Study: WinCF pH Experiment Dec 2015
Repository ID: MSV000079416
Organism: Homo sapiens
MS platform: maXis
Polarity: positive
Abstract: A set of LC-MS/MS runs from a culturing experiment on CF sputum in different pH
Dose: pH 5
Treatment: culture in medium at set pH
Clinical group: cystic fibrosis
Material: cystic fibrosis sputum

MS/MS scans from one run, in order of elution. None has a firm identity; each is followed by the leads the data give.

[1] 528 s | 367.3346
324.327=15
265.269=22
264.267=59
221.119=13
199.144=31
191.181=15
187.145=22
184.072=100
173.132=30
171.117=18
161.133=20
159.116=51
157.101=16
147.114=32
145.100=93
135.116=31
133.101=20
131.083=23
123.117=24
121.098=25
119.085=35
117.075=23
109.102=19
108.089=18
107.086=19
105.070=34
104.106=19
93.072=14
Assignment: Fragments with one fitting formula: 173.132 C13H17+, 171.117 C13H15+, 159.116 C12H15+, 157.101 C12H13+, 135.116 C10H15+, 133.101 C10H13+, 123.117 C9H15+, 119.085 C9H11+, 109.102 C8H13+, 107.086 C8H11+, 105.070 C8H9+, 104.106 C5H14NO+.

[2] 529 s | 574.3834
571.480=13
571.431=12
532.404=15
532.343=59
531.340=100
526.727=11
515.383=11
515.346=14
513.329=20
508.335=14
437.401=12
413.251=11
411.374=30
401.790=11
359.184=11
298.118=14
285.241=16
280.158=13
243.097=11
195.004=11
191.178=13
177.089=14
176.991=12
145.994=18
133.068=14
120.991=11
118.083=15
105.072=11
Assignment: Tentatively the lipid LPE 23:0 (C28H58NO7P, [M+Na]+). This ion alone may not settle the call. Confidence 0.57.
Fragment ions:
m/z 531.340 C26H53NaO7P+ (loss of C2H5N)
m/z 515.383 C27H57NaO5P+ (loss of CHNO2)
m/z 513.329 C26H51NaO6P+ (loss of C2H7NO)
m/z 285.241 C17H33O3+
m/z 191.178 C14H23+
m/z 177.089 C11H13O2+
m/z 176.991 C3H7NaO5P+

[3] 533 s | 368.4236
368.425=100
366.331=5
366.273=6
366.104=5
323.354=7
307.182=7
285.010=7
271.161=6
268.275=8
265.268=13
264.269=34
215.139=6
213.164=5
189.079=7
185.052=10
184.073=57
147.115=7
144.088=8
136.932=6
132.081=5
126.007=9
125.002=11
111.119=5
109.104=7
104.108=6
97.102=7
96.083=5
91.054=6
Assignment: Fragments with one fitting formula: 132.081 C9H10N+, 97.102 C7H13+, 91.054 C7H7+.

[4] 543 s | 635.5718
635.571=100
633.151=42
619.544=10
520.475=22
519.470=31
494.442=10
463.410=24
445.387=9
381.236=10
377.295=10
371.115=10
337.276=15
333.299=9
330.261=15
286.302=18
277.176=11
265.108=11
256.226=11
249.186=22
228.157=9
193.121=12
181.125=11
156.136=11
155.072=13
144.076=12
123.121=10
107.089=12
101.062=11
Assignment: Fragments with one fitting formula: 144.076 C5H10N3O2+.

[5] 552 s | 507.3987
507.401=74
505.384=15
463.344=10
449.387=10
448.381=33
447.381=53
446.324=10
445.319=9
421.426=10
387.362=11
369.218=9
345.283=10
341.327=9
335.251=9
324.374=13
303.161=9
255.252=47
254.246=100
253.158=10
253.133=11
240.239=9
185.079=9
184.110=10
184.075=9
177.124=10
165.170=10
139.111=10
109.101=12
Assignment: Mass differences fit C2H4O2 to 447.381. Fragments with one fitting formula: 109.101 C8H13+.

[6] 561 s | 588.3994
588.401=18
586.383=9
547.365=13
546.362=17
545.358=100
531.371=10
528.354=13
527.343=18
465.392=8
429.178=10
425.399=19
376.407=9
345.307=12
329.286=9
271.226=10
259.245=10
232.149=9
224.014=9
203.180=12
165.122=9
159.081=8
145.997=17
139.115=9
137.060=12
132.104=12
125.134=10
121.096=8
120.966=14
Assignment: Tentatively the lipid PE 26:1 (C31H60NO8P, [M+H-H2O]+). Confidence 0.58.
Fragment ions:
m/z 588.401 precursor
m/z 545.358 C29H54O7P+ (loss of C2H5N)
m/z 528.354 C29H53O6P+•
m/z 465.392 C29H53O4+
m/z 425.399 C27H53O3+
m/z 271.226 C16H31O3+
m/z 203.180 C15H23+
m/z 159.081 C11H11O+
m/z 137.060 C8H9O2+

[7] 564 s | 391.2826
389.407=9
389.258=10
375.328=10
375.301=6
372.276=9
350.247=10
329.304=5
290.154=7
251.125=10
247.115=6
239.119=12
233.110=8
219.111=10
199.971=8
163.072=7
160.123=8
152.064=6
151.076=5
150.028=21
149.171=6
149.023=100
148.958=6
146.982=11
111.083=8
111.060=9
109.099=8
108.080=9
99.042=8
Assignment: Ion C24H39O4+, likely [M+H]+ of C24H38O4; structure open. Likely class: Benzene and substituted derivatives. Confidence 0.75.
Fragment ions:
m/z 251.125 C14H19O4+
m/z 151.076 C9H11O2+
m/z 149.023 C8H5O3+
Candidates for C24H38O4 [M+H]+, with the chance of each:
Dioctyl Phthalate, CCCCCCCCOC(=O)c1ccccc1C(=O)OCCCCCCCC (0.07)
Di-n-2-propylpentylphthalate, CCCC(CCC)COC(=O)c1ccccc1C(=O)OCC(CCC)CCC (0.07)
Diisooctyl phthalate, CC(C)CCCCCOC(=O)c1ccccc1C(=O)OCCCCCC(C)C (0.04)
something else (0.82)

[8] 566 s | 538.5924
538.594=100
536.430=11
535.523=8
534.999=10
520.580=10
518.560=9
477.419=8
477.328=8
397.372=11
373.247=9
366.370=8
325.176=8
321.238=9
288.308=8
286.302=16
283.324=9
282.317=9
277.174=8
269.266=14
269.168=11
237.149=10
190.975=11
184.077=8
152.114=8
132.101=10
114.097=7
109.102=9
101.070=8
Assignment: Tentative composition C36H76NO+. A better scan would help confirm this.

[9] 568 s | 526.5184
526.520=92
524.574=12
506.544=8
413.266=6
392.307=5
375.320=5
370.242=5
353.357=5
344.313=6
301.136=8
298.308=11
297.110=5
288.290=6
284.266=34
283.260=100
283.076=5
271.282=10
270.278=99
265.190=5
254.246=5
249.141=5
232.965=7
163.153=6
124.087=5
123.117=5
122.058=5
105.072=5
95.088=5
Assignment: Tentative composition C33H68NO3+. Confidence 0.55.
Fragment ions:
m/z 526.520 precursor
m/z 344.313 C20H42NO3+
m/z 298.308 C19H40NO+
m/z 288.290 C17H38NO2+
m/z 283.260 C18H35O2+
m/z 270.278 C17H36NO+
m/z 254.246 C16H32NO+
m/z 123.117 C9H15+

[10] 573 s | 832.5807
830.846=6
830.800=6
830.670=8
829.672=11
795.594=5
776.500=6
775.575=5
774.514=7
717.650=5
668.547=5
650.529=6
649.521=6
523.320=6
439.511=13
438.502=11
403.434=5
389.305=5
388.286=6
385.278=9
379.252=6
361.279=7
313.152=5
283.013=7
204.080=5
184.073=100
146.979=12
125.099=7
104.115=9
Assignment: Likely the lipid PC 40:7 (C48H82NO8P, [M+H]+). Confidence 0.75.
Fragment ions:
m/z 438.502 C30H64N+
m/z 389.305 C25H41O3+
m/z 283.013 C15H8O4P+
m/z 204.080 C15H10N+
m/z 184.073 C5H15NO4P+

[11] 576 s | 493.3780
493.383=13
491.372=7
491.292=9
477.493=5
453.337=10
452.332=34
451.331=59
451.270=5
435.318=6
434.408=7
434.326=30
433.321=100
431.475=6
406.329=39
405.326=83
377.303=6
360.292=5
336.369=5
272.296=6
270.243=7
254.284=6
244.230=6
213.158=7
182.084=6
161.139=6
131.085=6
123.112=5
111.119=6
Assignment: Mass differences fit C3H6 to 451.331. Fragments with one fitting formula: 161.139 C6H17N4O+, 131.085 C10H11+. Formula candidates: C32H49N2O2+, score 0.08.

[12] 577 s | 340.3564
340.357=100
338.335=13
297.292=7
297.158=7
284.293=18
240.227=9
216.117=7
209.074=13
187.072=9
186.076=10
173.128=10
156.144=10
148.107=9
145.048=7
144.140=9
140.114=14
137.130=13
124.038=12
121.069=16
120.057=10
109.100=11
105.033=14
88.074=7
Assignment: Tentative composition C22H46NO+. A better scan would help confirm this.

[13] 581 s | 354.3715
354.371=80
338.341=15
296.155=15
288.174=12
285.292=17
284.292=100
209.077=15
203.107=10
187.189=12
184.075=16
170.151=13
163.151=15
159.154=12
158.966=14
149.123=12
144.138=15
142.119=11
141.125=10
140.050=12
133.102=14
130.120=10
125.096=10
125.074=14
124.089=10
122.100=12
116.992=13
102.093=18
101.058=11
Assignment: Ion C23H48NO+, likely [M+H]+ of C23H47NO; structure open.

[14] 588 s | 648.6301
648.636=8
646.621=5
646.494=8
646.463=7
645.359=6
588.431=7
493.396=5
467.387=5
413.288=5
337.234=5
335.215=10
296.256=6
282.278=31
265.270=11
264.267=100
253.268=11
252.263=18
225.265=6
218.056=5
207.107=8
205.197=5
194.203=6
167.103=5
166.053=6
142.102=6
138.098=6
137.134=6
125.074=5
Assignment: Tentatively the lipid Cer 42:2;O2 (C42H81NO3, [M+H]+). A better scan would help confirm this. Confidence 0.64.
Fragment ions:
m/z 296.256 C18H34NO2+
m/z 282.278 C18H36NO+
m/z 264.267 C18H34N+

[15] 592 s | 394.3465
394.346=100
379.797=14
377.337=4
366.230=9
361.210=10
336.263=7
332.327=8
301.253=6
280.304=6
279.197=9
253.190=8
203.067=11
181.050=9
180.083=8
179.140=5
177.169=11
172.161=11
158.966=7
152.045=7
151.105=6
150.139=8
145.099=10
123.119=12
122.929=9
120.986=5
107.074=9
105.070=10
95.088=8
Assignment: Tentative composition C28H44N+. A better scan would help confirm this.

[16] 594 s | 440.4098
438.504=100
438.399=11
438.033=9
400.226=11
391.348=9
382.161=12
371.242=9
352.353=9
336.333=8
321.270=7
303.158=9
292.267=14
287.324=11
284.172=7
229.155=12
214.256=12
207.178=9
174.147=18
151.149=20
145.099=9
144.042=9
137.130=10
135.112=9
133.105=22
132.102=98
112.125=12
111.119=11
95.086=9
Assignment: Tentative composition C27H54NO3+. A better scan would help confirm this. Some main peaks are unassigned, so the spectrum may be mixed.

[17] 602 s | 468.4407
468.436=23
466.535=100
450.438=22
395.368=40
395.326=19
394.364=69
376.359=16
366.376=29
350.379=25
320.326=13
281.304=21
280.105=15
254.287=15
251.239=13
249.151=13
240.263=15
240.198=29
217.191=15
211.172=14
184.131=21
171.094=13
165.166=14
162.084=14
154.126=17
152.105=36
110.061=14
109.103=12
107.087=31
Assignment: Tentative composition C29H58NO3+. A better scan would help confirm this.

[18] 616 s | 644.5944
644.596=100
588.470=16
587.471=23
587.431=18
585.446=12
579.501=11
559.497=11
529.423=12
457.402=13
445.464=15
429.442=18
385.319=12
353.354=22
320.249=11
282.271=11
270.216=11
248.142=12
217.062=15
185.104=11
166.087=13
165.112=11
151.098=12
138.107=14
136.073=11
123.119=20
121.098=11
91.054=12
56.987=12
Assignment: Tentative composition C40H79NNaO3+. This ion alone may not settle the call.

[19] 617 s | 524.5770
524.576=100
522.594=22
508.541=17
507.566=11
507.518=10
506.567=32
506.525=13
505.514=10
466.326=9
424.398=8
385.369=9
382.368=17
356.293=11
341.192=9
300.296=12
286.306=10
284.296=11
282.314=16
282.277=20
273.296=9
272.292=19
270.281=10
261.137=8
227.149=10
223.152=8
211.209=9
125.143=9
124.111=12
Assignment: Mass differences fit H2O to 506.567. Fragments with one fitting formula: 124.111 C8H14N+.
